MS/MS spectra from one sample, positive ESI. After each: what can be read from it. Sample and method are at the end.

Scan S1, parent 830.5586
86.0951[16],184.0729[100] = C5H15NO4P+,311.2968[10],443.3761[5],830.5544[66] = C44H81NO11P+ precursor
What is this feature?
Likely formula C44H80NO11P ([M+H]+, ion C44H81NO11P+). RT = 4.4 min.
Possible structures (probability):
  23% p-isopge2-pc, CCCCCCCCCCCCCCCC(=O)OCC(COP(=O)([O-])OCC[N+](C)(C)C)OC(=O)CCCC=CCC1C(=O)CC(O)C1C=CC(O)CCCCC as [M+H]+
  9% CCCCCC=CCC1C(O)CC(=O)C1CC1OC1CCCC(=O)OC(COC(=O)CCCCCCCCCCCCCCC)COP(=O)([O-])OCC[N+](C)(C)C as [M+H]+
  4% CCCCCCCCCCCCCCCC(=O)OCC(COP(=O)([O-])OCC[N+](C)(C)C)OC(=O)CCCC=CCC1C2CC(OO2)C1C=CC(O)CCCCC as [M+H]+
  3% CCCCCCCCCCCCCCCC(=O)OCC(COP(=O)([O-])OCC[N+](C)(C)C)OC(=O)CCCC=CCC1C(O)CC(O)OC1C=CC(O)CCCCC as [M+H-H2O]+
  61% other

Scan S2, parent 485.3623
69.0696[16] = C5H9+,71.0852[29] = C5H11+,87.0441[23] = C4H7O2+,89.0607[12],96.0903[16],107.0867[4],155.0088[6] = C5H3N2O4+,172.2088[9],173.0946[3],227.0819[3],271.2947[4],327.3132[3],344.3211[7],345.3270[100] = C23H41N2+
Annotation?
Tentative composition C26H49N2O6+. RT = 3.8 min

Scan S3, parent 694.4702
60.0537[25],86.0953[5] = C5H12N+,184.0734[100] = C5H15NO4P+,197.0965[22] = C14H13O+,317.2056[18],367.1923[24],506.0593[7],615.2729[8],694.4636[37] = C35H69NO10P+ precursor
Identity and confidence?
Tentative composition C35H69NO10P+. RT = 4.2 min.
Possible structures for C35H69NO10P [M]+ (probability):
  30% CCCCCCCCCCCC(=O)OC1C(COP(=O)(O)OCC[N+](C)(C)C)OC(OC)C1OC(=O)CCCCCCCCCCC
  70% other

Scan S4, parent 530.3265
86.0963[7] = C5H12N+,91.0570[7],104.1060[100] = C5H14NO+,146.9821[5] = C2H5NaO4P+,427.2305[3],471.2463[70] = C22H41NaO7P+ loss of C3H9N,472.2428[6] = C21H40NNaO7P+ loss of C4H10,477.3063[12],530.3235[9] = C25H50NNaO7P+ precursor
Identity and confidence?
Tentatively the lipid LPC 17:1 (C25H50NO7P, [M+Na]+). RT = 3.5 min

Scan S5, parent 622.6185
95.0849[20] = C7H11+,264.2691[94] = C18H34N+,267.2696[12] = C18H35O+,282.2822[31],292.2958[11],313.2744[7] = C19H37O3+,342.4260[6],574.5829[19],586.5864[11],587.5986[8],604.5994[100] = C40H78NO2+ loss of H2O,605.5500[12],605.6030[59],622.6149[5] = C40H80NO3+ precursor
Which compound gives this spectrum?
Tentatively the lipid Cer 40:1;O2 (C40H79NO3, [M+H]+). A better scan would help confirm this. RT = 7.2 min

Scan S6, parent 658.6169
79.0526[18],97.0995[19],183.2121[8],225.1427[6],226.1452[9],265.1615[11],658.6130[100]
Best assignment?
Tentative composition C43H80NO3+. A better scan would help confirm this. RT = 7.3 min

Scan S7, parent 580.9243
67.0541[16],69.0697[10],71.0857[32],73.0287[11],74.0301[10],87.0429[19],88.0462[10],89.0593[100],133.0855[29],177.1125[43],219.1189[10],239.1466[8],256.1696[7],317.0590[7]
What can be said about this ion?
Low-mass fragments fit 89.0593 C4H9O2+, 73.0287 C3H5O2+, 71.0857 C5H11+, 69.0697 C5H9+, 67.0541 C5H7+. RT = 3.3 min

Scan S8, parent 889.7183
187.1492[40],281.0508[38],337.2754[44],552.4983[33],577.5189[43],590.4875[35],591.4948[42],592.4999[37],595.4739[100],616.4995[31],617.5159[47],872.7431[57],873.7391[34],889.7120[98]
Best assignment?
Tentative composition C57H94NO6+. What was isolated is the M+1 isotope of that ion. RT = 7.5 min

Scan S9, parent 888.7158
85.0972[14],133.1005[29] = C10H13+,204.1774[10],551.5021[16] = C35H67O4+,552.5034[16],569.4550[20] = C37H61O4+,575.4994[21] = C37H67O4+,576.5089[22] = C37H68O4+•,591.4979[33] = C37H67O5+,615.4948[42] = C39H67O5+,853.7219[31],871.6804[34] = C57H91O6+ loss of NH3,871.7378[22],888.7083[100] = C57H94NO6+ precursor
Best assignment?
Tentative composition C57H94NO6+. RT = 7.5 min

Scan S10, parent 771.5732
86.0972[18] = C5H12N+,184.0736[100] = C5H15NO4P+,630.5383[8],723.4983[8],760.5850[55]
Identity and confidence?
Likely formula C42H76NO8P ([M+NH4]+, ion C42H80N2O8P+). Likely class: Glycerophospholipids. RT = 6.5 min

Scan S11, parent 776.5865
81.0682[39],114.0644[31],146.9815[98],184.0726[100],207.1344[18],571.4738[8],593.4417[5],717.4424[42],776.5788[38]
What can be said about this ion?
Tentative composition C42H83NO9P+. Some main peaks are unassigned, so the spectrum may be mixed. RT = 5.8 min

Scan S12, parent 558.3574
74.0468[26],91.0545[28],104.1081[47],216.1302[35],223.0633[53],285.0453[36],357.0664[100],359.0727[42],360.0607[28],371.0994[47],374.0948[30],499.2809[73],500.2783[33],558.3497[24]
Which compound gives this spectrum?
Likely formula C27H54NO7P ([M+Na]+, ion C27H54NNaO7P+). RT = 4.0 min

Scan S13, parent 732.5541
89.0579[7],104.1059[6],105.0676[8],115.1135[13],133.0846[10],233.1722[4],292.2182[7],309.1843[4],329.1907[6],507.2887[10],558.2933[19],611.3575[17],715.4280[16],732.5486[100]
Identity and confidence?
Ion formula C36H78NO13+; adduct and structure open. A better scan would help confirm this. RT = 3.4 min

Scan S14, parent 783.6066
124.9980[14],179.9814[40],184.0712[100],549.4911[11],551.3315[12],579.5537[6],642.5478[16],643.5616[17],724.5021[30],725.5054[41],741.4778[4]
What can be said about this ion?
Tentative composition C44H84N2O7P+. RT = 6.8 min

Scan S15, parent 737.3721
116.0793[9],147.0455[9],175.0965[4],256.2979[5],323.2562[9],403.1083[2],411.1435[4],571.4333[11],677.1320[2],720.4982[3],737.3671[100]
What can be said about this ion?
Unassigned. RT = 3.1 min

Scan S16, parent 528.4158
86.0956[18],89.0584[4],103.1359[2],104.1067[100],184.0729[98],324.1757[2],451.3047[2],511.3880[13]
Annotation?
Low-mass fragments fit 104.1067 C5H14NO+, 86.0956 C5H12N+. RT = 3.7 min

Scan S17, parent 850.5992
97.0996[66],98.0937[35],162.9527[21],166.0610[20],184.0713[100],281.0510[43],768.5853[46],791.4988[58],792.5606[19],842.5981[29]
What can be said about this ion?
Tentative composition C48H85NO9P+. A better scan would help confirm this. RT = 6.7 min

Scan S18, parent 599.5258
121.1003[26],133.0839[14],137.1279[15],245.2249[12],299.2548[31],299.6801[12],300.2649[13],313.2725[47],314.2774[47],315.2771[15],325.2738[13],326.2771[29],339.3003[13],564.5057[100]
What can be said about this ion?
Low-mass fragments fit 121.1003 C9H13+. RT = 6.9 min

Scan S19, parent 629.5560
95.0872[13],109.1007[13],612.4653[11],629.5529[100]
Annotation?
Tentative composition C41H73O4+. RT = 6.0 min

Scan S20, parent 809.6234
81.0753[17],86.0971[80] = C5H12N+,184.0698[18],241.1388[39],265.2684[49],277.2496[43] = C14H33N2O3+,481.3758[24] = C24H54N2O5P+,628.6052[46] = C42H78NO2+,629.6022[96],630.5909[20],647.6189[100],792.4617[24]
Annotation?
Tentative composition C46H86N2O7P+. A better scan would help confirm this. RT = 6.9 min

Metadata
Acquired on: 6560 Q-TOF LC/MS
Study design: Untargeted LC-HRMS lipidomics platform applied to zebrafish liver tissue.
Sample metadata: run type: pooled QC
Title: Lipidomics of zebrafish liver tissues
Tags: lipidomics
